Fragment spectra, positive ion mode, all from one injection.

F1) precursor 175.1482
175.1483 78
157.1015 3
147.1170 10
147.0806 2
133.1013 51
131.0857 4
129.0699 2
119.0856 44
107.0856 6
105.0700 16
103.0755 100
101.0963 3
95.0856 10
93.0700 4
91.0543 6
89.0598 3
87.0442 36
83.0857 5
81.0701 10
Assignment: The ion is C13H19+. Eluted at 432 s.

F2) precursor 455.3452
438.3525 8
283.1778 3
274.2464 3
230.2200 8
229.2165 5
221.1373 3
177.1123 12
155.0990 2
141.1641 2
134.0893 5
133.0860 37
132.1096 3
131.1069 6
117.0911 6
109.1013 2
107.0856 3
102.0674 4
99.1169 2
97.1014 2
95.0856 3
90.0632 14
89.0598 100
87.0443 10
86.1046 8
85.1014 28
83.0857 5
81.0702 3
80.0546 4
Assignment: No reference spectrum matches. No confident formula. Fragments with one fitting formula: 133.0860 C6H13O3+, 131.1069 C7H15O2+, 117.0911 C6H13O2+, 89.0598 C4H9O2+, 87.0443 C4H7O2+, 85.1014 C6H13+. Possible markers: 133.0860 (polyethylene glycol unit), 89.0598 (polyethylene glycol unit). Eluted at 638 s.

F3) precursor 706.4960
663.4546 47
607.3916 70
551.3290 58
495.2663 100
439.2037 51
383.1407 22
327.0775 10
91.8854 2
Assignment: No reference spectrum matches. Tentative formulas, best first: C44H69NO4P+ (86% of fragment height). Eluted at 721 s.

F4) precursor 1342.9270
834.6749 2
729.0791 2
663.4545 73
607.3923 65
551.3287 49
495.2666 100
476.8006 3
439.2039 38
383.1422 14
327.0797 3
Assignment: The ion is C84H130NO8P2+. This ion alone may not settle the call. Much of the strong signal is not assigned to this ion. Eluted at 721 s.

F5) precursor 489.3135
433.2505 31 C25H38O4P+ (C4H8 lost)
377.1881 100 C21H30O4P+
323.3930 4
321.1253 56 C17H22O4P+
265.0628 54 C13H14O4P+
177.1130 11
133.0862 18
89.0600 33
85.1014 5 C6H13+
Assignment: C29H46O4P+; most likely C29H45O4P as [M+H]+. No structure assigned. Eluted at 726 s.
Ranked candidates for C29H45O4P [M+H]+: bis(2,4-ditert-butylphenyl) methyl phosphate, COP(=O)(Oc1ccc(C(C)(C)C)cc1C(C)(C)C)Oc1ccc(C(C)(C)C)cc1C(C)(C)C: 37% | other: 63%

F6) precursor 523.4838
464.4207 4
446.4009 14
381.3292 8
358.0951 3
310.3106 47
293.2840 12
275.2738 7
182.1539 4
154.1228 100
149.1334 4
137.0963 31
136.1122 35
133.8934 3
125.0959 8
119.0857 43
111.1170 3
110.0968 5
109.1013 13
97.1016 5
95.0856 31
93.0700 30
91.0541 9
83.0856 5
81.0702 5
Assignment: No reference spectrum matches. Tentative formulas, best first: C32H63N2O3+ (94% of fragment height). Top candidate: [M+H]+ of C32H62N2O3. If C32H63N2O3+: fragments: 446.4009 C29H52NO2+, 310.3106 C20H40NO+, 293.2840 C20H37O+, 275.2738 C20H35+, 182.1539 C11H20NO+, 154.1228 C9H16NO+, 149.1334 C11H17+, 137.0963 C9H13O+, 136.1122 C9H14N+, 125.0959 C8H13O+, 119.0857 C9H11+, 110.0968 C7H12N+, 109.1013 C8H13+, 97.1016 C7H13+, 95.0856 C7H11+, 93.0700 C7H9+, 91.0541 C7H7+, 83.0856 C6H11+, 81.0702 C6H9+. Eluted at 742 s.

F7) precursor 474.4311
474.4278 7 C31H56NO2+ precursor
256.2639 49 C16H34NO+
236.2012 7 C15H26NO+
219.1752 9 C15H23O+
204.1746 2
201.1641 48 C15H21+
187.1489 5 C14H19+
175.1496 2
173.1327 8 C13H17+
161.1327 39 C12H17+
159.1178 12 C12H15+
149.1332 4 C11H17+
145.1015 23 C11H13+
133.1016 3
131.0861 6 C10H11+
121.1017 6 C9H13+
119.0863 7 C9H11+
110.0971 7 C7H12N+
109.1017 3
107.0862 4 C8H11+
105.0701 8 C8H9+
95.0496 3
93.0700 100 C7H9+
91.0543 14 C7H7+
81.0703 2
Assignment: Best ion formula, uncertain: C31H56NO2+. Eluted at 760 s.

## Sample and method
Source given for the study: environmental samples
Acquired on: Q Exactive
Study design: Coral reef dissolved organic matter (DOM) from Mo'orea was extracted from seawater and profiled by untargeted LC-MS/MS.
Setting: coral reef, Mo'orea
Material: seawater DOM (PPL extract)
Method: Q Exactive LC-MS/MS, PPL extract
Title: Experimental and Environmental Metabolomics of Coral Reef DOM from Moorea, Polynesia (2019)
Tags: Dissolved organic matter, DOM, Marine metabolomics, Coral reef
